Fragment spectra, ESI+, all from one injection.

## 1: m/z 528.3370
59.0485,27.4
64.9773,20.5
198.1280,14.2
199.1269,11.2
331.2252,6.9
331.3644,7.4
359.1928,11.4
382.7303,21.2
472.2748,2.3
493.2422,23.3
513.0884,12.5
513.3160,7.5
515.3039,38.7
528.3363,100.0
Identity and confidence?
Ion formula probably C37H42N3+. This scan alone may not settle the call. RT 4.3 min.

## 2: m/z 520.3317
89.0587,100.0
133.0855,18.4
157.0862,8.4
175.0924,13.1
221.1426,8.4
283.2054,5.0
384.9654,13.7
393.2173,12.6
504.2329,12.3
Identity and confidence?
[M+NH4]+ of C22H46O12, probably undecaethylene glycol, OCCOCCOCCOCCOCCOCCOCCOCCOCCOCCOCCO. Likely class: Organooxygen compounds. (p = 0.83). RT 4.3 min.
Candidates for C22H46O12 [M+NH4]+, with the chance of each: undecaethylene glycol, OCCOCCOCCOCCOCCOCCOCCOCCOCCOCCOCCO: 0.83; CCOC(O)COCCOCCOCCOCCOCCOCCOCCOCCOCCO: 0.04; not listed: 0.13
Fragment ions: 283.2054 C20H27O+; 157.0862 C8H13O3+; 133.0855 C6H13O3+ from *CCOCCOCCO; 89.0587 C4H9O2+ from *CCOCCO

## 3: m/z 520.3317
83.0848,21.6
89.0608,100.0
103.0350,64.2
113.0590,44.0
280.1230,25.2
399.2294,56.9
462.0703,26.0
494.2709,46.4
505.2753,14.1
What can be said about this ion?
Ion formula probably C22H50NO12+. RT 4.3 min.

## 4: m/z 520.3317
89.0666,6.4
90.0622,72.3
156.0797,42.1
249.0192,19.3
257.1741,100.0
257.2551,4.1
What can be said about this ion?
Ion formula probably C22H50NO12+. Likely class: Organooxygen compounds. This scan alone may not settle the call. (p = 0.82). RT 4.4 min.
Fragment ions: 257.1741 C14H25O4+; 156.0797 C11H10N+

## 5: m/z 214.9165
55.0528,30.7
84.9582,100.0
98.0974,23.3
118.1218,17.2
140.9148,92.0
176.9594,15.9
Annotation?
Ion formula probably C3H2Cl2N2O3P+. This scan alone may not settle the call. Some main peaks are unassigned, so the spectrum may be mixed. RT 4.4 min.

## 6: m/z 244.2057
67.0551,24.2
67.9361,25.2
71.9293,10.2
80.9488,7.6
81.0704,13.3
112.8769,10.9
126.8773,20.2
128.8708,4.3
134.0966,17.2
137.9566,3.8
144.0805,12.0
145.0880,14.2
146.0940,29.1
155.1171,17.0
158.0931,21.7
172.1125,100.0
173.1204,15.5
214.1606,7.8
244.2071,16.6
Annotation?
Ion formula probably C17H26N+. (p = 0.80). RT 4.4 min.
Candidates for C17H25N [M+H]+, with the chance of each: 2-methyl-1-octylindole, CCCCCCCCn1c(C)cc2ccccc21: 0.08; 9-butyl-1,2,3,4,5,6,7,8-octahydroacridine, CCCCc1c2c(nc3c1CCCC3)CCCC2: 0.04; Cc1cccc2c1NC1(CCCCCC1)CC2C: 0.03; CCCCCCCCc1cccc2c1CC=CN2 (in silico): 0.03; not listed: 0.82
Fragment ions: 244.2071 C17H26N+ (precursor); 173.1204 C12H15N+•; 172.1125 C12H14N+; 145.0880 C10H11N+•; 144.0805 C10H10N+; 134.0966 C9H12N+; 81.0704 C6H9+; 67.0551 C5H7+

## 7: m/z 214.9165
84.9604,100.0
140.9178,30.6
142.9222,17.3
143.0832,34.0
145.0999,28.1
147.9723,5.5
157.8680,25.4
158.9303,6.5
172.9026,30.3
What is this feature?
Reads as inorganic or metal-containing ion. (p = 0.65). RT 4.4 min.

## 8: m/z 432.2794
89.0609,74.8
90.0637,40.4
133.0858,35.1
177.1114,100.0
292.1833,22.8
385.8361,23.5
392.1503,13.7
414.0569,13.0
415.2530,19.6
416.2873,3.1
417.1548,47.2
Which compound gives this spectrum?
The ion is C18H42NO10+. This scan alone may not settle the call. RT 4.4 min.

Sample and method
Organism or sample type: Tolypocladium inflatum
Instrument: 6545 Q-TOF LC/MS
Study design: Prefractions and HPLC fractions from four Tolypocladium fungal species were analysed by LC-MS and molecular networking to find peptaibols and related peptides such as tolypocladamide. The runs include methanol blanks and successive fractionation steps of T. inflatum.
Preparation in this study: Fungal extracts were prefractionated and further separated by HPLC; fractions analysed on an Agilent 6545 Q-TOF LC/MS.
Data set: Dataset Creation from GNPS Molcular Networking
